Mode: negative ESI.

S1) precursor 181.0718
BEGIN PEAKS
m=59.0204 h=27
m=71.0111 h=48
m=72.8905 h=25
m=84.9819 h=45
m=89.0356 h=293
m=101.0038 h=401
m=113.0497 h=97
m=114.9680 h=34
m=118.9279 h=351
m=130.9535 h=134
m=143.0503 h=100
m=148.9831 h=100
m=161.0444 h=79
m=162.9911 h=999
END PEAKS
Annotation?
Best ion formula, uncertain: C6H13O6-. This scan alone may not settle the call. Some main peaks are unassigned, so the spectrum may be mixed. The spectrum may be mixed. It comes off at 61.1 min. CE 35.

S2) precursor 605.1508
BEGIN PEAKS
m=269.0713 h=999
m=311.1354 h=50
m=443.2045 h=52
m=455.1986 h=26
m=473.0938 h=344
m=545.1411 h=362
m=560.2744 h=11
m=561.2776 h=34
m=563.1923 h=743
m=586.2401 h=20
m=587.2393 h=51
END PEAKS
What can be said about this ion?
Ion formula C28H29O15-; adduct and structure open. This scan alone may not settle the call. Some main peaks are unassigned, so the spectrum may be mixed. It comes off at 59.9 min. CE 35.

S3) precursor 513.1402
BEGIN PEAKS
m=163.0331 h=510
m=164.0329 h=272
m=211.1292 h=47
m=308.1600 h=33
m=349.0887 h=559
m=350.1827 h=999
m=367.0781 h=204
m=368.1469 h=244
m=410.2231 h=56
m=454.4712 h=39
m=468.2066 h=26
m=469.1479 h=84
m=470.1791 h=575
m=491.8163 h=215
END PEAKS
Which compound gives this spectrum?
Ion formula C26H25O11-; adduct and structure open. This scan alone may not settle the call. Some main peaks are unassigned, so the spectrum may be mixed. It comes off at 58.9 min. CE 35.

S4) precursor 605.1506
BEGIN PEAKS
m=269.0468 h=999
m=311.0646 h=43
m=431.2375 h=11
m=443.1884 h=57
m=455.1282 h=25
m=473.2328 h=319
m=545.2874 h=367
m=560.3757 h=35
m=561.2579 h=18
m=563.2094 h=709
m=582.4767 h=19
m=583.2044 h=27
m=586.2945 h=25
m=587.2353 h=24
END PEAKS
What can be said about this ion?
Ion formula C28H29O15-; adduct and structure open. This scan alone may not settle the call. Some main peaks are unassigned, so the spectrum may be mixed. It comes off at 61.1 min. CE 35.

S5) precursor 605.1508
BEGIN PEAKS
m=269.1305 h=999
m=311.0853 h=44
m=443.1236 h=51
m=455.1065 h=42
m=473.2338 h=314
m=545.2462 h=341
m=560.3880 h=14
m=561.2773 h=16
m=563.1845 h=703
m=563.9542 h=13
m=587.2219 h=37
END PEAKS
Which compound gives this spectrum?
Best ion formula, uncertain: C28H29O15-. This scan alone may not settle the call. Some main peaks are unassigned, so the spectrum may be mixed. It comes off at 60.5 min. CE 35.

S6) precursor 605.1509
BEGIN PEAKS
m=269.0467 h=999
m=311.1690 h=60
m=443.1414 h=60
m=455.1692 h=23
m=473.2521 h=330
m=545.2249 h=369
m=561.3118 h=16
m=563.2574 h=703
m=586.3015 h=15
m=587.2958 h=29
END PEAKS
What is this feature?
Best ion formula, uncertain: C28H29O15-. Some main peaks are unassigned, so the spectrum may be mixed. It comes off at 59.1 min. CE 35.

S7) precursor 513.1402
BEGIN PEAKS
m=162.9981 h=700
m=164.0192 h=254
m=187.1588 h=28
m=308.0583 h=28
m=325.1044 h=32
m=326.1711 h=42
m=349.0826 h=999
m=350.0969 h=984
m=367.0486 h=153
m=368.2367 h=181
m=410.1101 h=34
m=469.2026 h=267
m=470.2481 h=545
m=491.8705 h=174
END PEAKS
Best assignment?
Ion formula C26H25O11-; adduct and structure open. This scan alone may not settle the call. Some main peaks are unassigned, so the spectrum may be mixed. It comes off at 58.9 min. CE 35.

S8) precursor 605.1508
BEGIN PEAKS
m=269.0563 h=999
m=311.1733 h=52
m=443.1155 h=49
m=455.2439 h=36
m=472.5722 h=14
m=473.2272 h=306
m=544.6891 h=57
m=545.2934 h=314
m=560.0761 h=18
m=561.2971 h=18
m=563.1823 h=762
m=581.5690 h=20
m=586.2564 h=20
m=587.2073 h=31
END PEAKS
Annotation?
Ion formula C28H29O15-; adduct and structure open. This scan alone may not settle the call. Some main peaks are unassigned, so the spectrum may be mixed. It comes off at 61.2 min. CE 35.

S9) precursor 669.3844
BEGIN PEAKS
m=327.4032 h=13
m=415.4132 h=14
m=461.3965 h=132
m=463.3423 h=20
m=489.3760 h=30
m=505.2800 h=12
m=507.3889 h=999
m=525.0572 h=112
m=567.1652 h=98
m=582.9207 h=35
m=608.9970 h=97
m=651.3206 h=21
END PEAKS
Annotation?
Best ion formula, uncertain: C35H57O12-. It comes off at 59.2 min. CE 35.

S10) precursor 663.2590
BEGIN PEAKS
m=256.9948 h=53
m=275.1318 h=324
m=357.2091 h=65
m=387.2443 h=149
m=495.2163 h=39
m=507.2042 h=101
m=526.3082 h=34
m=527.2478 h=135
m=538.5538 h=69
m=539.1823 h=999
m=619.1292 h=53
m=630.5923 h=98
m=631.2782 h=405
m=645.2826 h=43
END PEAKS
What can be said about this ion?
Formula candidates: C35H44N4O3PS2- 0.08. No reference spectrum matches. It comes off at 60.7 min. CE 35.

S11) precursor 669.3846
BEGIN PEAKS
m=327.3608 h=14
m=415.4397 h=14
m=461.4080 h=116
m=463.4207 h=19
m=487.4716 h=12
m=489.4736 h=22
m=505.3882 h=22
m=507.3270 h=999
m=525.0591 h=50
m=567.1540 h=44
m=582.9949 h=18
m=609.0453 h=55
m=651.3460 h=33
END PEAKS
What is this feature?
Best ion formula, uncertain: C35H57O12-. Some main peaks are unassigned, so the spectrum may be mixed. It comes off at 59.1 min. CE 35.

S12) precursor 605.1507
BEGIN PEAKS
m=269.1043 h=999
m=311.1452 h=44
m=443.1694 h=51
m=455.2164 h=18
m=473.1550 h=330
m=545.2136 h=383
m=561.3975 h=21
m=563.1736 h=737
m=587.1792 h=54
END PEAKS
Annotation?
Best ion formula, uncertain: C28H29O15-. Some main peaks are unassigned, so the spectrum may be mixed. It comes off at 59.0 min. CE 35.

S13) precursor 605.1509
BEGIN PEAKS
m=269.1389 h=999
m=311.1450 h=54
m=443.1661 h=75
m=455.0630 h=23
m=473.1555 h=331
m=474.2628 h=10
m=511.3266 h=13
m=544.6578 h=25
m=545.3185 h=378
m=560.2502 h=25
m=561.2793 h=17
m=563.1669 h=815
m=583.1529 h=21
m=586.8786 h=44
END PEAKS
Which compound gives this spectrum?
Best ion formula, uncertain: C28H29O15-. This scan alone may not settle the call. Some main peaks are unassigned, so the spectrum may be mixed. It comes off at 60.6 min. CE 35.

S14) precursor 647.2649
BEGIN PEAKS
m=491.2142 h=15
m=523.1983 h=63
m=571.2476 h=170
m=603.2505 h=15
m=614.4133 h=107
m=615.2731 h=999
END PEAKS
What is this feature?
Formula candidates: C32H43N2O10S- 0.09. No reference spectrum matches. It comes off at 60.5 min. CE 35.

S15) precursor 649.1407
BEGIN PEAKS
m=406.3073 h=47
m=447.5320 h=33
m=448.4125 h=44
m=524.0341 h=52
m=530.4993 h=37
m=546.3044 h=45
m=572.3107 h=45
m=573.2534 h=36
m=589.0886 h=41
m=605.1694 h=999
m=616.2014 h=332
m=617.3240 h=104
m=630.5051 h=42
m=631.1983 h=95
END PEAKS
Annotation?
Best ion formula, uncertain: C29H29O17-. This scan alone may not settle the call. Some main peaks are unassigned, so the spectrum may be mixed. It comes off at 59.6 min. CE 35.

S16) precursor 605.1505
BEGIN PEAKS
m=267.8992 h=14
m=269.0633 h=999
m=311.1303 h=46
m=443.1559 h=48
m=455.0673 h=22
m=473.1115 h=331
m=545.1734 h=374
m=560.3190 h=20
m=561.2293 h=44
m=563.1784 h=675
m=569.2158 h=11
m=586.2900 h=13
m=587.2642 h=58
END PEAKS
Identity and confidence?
Ion formula C28H29O15-; adduct and structure open. This scan alone may not settle the call. It comes off at 60.0 min. CE 35.

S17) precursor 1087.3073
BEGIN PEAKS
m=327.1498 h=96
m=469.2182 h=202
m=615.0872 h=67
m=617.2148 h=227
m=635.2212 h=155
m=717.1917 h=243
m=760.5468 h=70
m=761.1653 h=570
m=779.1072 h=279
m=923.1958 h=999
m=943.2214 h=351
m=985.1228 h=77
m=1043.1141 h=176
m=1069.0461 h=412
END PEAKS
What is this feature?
Best ion formula, uncertain: C54H55O24-. This scan alone may not settle the call. It comes off at 59.5 min. CE 35.

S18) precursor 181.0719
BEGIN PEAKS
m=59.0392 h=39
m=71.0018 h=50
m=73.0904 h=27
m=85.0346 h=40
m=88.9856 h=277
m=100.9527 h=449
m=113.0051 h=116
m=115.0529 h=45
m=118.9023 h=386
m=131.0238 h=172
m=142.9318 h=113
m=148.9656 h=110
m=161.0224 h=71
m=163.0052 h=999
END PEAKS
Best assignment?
Best ion formula, uncertain: C6H13O6-. This scan alone may not settle the call. Some main peaks are unassigned, so the spectrum may be mixed. It comes off at 60.0 min. CE 35.

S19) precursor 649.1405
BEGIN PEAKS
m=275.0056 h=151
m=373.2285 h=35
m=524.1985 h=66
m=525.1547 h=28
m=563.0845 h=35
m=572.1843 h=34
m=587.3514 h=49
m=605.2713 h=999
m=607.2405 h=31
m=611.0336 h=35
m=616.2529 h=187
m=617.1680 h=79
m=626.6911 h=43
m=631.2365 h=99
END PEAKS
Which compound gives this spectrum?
Best ion formula, uncertain: C29H29O17-. This scan alone may not settle the call. Some main peaks are unassigned, so the spectrum may be mixed. It comes off at 59.7 min. CE 35.

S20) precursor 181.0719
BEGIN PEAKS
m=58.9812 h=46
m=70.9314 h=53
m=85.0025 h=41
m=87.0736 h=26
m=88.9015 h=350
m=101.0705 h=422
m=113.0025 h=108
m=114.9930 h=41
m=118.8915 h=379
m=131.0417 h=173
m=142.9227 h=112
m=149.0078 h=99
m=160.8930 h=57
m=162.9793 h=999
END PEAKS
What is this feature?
Best ion formula, uncertain: C6H13O6-. This scan alone may not settle the call. Some main peaks are unassigned, so the spectrum may be mixed. The spectrum may be mixed. It comes off at 61.0 min. CE 35.

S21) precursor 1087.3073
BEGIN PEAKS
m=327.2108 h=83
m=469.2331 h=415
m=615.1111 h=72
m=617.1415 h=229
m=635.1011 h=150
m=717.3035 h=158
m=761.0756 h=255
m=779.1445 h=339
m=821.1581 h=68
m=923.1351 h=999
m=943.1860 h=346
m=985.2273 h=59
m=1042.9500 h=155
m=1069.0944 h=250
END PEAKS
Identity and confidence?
Best ion formula, uncertain: C54H55O24-. This scan alone may not settle the call. Some main peaks are unassigned, so the spectrum may be mixed. It comes off at 60.1 min. CE 35.

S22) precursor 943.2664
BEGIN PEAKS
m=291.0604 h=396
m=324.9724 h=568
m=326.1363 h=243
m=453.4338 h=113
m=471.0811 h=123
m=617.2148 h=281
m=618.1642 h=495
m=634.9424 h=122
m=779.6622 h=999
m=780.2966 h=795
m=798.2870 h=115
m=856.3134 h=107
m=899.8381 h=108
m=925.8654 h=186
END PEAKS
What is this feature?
Best ion formula, uncertain: C48H47O20-. This scan alone may not settle the call. Some main peaks are unassigned, so the spectrum may be mixed. It comes off at 61.4 min. CE 35.

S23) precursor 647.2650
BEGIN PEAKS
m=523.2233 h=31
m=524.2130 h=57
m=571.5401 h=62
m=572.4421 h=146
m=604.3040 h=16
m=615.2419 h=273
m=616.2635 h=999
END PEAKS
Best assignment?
Formula candidates: C28H43N2O15- 0.11. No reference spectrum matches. It comes off at 60.6 min. CE 35.

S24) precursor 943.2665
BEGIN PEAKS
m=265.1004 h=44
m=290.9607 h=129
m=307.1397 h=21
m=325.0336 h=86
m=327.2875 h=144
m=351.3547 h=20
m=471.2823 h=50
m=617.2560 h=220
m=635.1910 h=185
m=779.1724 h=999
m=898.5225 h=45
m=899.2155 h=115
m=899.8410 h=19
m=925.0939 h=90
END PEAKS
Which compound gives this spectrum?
Best ion formula, uncertain: C48H47O20-. This scan alone may not settle the call. It comes off at 60.3 min. CE 35.

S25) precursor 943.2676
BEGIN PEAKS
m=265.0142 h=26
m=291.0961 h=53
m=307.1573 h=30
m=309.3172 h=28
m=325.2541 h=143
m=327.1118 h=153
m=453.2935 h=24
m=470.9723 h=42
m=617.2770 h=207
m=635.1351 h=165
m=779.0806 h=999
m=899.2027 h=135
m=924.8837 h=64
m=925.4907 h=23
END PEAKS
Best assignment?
Best ion formula, uncertain: C48H47O20-. This scan alone may not settle the call. Some main peaks are unassigned, so the spectrum may be mixed. It comes off at 60.2 min. CE 35.

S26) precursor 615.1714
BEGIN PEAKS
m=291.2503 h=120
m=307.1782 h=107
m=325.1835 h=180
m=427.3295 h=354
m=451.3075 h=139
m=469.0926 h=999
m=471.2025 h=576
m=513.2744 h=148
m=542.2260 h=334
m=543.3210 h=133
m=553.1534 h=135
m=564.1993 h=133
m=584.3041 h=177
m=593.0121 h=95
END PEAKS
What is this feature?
Best ion formula, uncertain: C30H31O14-. It comes off at 60.3 min. CE 35.

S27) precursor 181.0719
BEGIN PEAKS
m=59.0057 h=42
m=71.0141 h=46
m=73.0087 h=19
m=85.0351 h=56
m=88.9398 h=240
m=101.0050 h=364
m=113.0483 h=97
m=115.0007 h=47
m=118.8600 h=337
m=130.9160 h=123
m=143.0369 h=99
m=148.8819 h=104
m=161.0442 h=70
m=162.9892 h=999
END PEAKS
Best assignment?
Best ion formula, uncertain: C6H13O6-. This scan alone may not settle the call. Some main peaks are unassigned, so the spectrum may be mixed. The spectrum may be mixed. It comes off at 60.5 min. CE 35.

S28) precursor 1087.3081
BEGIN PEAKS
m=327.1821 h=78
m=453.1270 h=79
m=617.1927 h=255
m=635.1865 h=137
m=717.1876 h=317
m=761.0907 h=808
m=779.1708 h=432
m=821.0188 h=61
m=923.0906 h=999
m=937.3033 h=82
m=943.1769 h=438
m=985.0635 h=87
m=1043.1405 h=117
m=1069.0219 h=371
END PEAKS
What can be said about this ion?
Best ion formula, uncertain: C54H55O24-. This scan alone may not settle the call. It comes off at 59.5 min. CE 35.

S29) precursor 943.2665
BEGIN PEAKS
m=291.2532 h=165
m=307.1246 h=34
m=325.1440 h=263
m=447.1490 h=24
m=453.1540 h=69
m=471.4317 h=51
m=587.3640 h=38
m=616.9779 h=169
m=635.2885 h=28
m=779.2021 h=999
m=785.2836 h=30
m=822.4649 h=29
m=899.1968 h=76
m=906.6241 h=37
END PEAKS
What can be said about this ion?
Best ion formula, uncertain: C48H47O20-. It comes off at 60.9 min. CE 35.
Peak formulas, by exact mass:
  m/z 325.1440 C20H21O4-
  m/z 453.1540 C25H25O8-
  m/z 779.2021 C35H39O20-

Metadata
Listed for the study as a whole: Petroselinum crispum, blank sample
Mass spectrometer: LTQ-FT (Thermo Fisher Scientific)
Sample: treatment: greenhouse grown, 15N labeled; tissue: shoot; cultivar: Paramount; organism: Petroselinum crispum
Data set: LC-MS analysis of parsley
